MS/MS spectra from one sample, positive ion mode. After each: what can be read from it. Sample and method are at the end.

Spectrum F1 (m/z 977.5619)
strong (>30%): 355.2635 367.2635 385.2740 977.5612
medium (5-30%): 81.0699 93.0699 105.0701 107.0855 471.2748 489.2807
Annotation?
Tentative composition C56H81O14+. Observed at 18.4 min.
Fragment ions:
- m/z 81.0699 C6H9+
- m/z 93.0699 C7H9+
- m/z 105.0701 C8H9+
- m/z 107.0855 C8H11+
- m/z 355.2635 C24H35O2+
- m/z 367.2635 C25H35O2+
- m/z 385.2740 C25H37O3+
- m/z 471.2748 C28H39O6+
- m/z 489.2807 C35H37O2+
- m/z 977.5612 C56H81O14+ precursor

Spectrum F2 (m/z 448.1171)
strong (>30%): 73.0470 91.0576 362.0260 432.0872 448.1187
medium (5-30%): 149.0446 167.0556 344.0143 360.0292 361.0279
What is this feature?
Reads as metal adduct ion. Observed at 21.1 min.

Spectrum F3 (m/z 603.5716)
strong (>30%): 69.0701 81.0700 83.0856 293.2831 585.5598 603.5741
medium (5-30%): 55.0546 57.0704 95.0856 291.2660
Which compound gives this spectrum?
Tentative composition C40H75O3+. Observed at 20.4 min.
Fragment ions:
- m/z 55.0546 C4H7+
- m/z 57.0704 C4H9+
- m/z 69.0701 C5H9+
- m/z 81.0700 C6H9+
- m/z 83.0856 C6H11+
- m/z 95.0856 C7H11+
- m/z 585.5598 C40H73O2+
- m/z 603.5741 C40H75O3+ precursor

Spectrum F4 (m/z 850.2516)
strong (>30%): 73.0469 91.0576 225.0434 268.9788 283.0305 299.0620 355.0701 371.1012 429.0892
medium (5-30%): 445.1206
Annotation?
Reads as siloxane background ion. Observed at 21.8 min.

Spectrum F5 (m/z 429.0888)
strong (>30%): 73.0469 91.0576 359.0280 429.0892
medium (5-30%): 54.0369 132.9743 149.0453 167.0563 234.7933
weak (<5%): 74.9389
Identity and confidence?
Reads as siloxane background ion. Observed at 21.1 min.

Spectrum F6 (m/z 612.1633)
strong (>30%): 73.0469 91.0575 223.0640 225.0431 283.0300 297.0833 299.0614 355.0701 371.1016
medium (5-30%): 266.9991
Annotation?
Reads as siloxane background ion. Observed at 19.1 min.

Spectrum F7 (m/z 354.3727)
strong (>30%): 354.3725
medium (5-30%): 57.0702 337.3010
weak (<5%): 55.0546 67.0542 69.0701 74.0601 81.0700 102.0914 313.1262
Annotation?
Small ions: 102.0914 C5H12NO+, 81.0700 C6H9+, 74.0601 C3H8NO+, 69.0701 C5H9+, 67.0542 C5H7+, 57.0702 C4H9+, 55.0546 C4H7+. Observed at 19.5 min.

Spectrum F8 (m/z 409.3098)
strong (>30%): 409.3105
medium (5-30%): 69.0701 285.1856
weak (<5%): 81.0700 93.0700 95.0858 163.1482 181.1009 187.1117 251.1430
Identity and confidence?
Tentative composition C28H41O2+. Observed at 20.4 min.
Fragment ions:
- m/z 69.0701 C5H9+
- m/z 81.0700 C6H9+
- m/z 93.0700 C7H9+
- m/z 95.0858 C7H11+
- m/z 163.1482 C12H19+
- m/z 181.1009 C14H13+
- m/z 187.1117 C13H15O+
- m/z 251.1430 C18H19O+
- m/z 285.1856 C19H25O2+
- m/z 409.3105 C28H41O2+ precursor

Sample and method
Organism or sample type: Camellia sinensis
MS platform: Thermo Q-Exactive Focus
Run details: material: dark tea leaves
Project: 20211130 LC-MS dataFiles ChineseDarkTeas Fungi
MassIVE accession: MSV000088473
